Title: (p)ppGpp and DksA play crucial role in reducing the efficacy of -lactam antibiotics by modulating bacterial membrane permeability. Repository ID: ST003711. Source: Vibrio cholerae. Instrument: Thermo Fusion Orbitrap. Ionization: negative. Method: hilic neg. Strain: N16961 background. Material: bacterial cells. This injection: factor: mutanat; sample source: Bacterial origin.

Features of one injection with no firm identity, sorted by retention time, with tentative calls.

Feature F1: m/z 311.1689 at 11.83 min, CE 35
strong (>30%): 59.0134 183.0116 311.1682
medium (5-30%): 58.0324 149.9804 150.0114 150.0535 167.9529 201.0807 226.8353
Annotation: Best ion formula, uncertain: C17H27O3S-. This scan alone may not settle the call. Confidence 0.83. The spectrum may be mixed.
Structure candidates for C17H28O3S [M-H]-, most likely first: 4-undecan-3-ylbenzenesulfonic acid, CCCCCCCCC(CC)c1ccc(S(=O)(=O)O)cc1: 0.06 | 4-undecylbenzenesulfonic acid, CCCCCCCCCCCc1ccc(S(=O)(=O)O)cc1: 0.04 | C11-LAS, CCCCCCC(CCCC)c1ccc(S(=O)(=O)O)cc1: 0.03 | something else: 0.87
Peak assignments: 311.1682 C17H27O3S- (precursor) | 183.0116 C8H7O3S- (loss of C9H20) | 59.0134 C2H3O2-

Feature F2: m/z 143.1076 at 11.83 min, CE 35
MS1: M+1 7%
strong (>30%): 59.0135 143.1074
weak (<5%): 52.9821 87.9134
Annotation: Likely formula C8H16O2 ([M-H]-, ion C8H15O2-). Confidence 0.75.
Structure candidates for C8H16O2 [M-H]-, most likely first: Hexyl acetate, CCCCCCOC(C)=O: 0.25 | something else: 0.75
Peak assignments: 143.1074 C8H15O2- (precursor) | 59.0135 C2H3O2- (loss of C6H12)

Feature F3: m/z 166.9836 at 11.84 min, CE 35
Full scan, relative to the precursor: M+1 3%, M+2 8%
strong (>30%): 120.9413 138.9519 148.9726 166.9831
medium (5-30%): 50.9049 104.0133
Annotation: Reads as inorganic or metal-containing ion. Confidence 0.65.

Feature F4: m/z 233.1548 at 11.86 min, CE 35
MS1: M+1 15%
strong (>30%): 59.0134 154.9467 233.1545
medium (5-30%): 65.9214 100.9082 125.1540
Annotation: Composition C15H21O2-; not identified further.

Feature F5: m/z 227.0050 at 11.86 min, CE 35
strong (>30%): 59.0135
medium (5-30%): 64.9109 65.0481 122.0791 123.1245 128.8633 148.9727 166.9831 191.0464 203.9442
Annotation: Neutral losses: C2H4O2 to 166.9831. Tentative formulas, best first: C6H11O5S2-, score 0.09. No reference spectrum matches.

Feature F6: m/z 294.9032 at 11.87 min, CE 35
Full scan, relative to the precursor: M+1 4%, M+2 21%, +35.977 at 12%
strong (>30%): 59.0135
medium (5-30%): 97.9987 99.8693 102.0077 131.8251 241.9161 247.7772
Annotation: Probably not a sample metabolite as such: salt cluster ion, C4H6O8ClK2-. This scan alone may not settle the call. Confidence 0.94.

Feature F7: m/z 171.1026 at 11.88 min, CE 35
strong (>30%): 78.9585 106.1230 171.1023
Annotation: Composition C9H15O3-; not identified further. This scan alone may not settle the call. The spectrum may be mixed.

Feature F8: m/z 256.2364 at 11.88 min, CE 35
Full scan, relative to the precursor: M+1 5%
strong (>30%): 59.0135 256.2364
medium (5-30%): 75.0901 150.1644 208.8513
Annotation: Likely formula C16H32O2 ([M-H]-, ion C16H31O2-). What was isolated is the M+1 isotope of that ion. Confidence 0.80.

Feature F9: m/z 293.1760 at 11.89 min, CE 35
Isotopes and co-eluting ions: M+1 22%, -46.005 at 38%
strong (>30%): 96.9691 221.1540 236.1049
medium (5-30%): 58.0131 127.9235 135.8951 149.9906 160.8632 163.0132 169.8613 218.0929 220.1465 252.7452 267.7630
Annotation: Composition C17H25O4-; not identified further.

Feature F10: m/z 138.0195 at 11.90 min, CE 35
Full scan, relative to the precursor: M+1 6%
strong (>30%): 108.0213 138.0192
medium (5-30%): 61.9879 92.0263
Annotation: Composition C6H4NO3-; not identified further.

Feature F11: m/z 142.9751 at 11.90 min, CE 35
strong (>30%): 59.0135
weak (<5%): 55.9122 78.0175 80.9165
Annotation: Best ion formula, uncertain: C2H4ClO5-. Another ion of the same compound would help confirm this. Confidence 0.69. The spectrum may be mixed.

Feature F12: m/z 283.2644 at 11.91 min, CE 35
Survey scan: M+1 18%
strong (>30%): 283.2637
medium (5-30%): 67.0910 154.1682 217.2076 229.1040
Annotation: Best ion formula, uncertain: C18H35O2-.

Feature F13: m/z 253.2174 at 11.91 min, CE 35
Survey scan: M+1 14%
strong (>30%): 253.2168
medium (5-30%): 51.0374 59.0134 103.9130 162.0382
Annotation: Best ion formula, uncertain: C16H29O2-.

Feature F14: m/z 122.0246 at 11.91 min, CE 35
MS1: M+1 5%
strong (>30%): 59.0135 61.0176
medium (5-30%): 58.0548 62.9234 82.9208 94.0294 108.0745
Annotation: Composition C6H4NO2-; not identified further. This scan alone may not settle the call.

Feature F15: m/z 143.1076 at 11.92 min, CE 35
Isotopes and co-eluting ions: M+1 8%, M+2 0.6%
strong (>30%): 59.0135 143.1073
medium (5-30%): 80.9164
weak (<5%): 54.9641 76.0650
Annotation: Likely formula C8H16O2 ([M-H]-, ion C8H15O2-). Confidence 0.75.
Structure candidates for C8H16O2 [M-H]-, most likely first: Hexyl acetate, CCCCCCOC(C)=O: 0.25 | something else: 0.75
Peak assignments: 143.1073 C8H15O2- (precursor) | 59.0135 C2H3O2- (loss of C6H12)
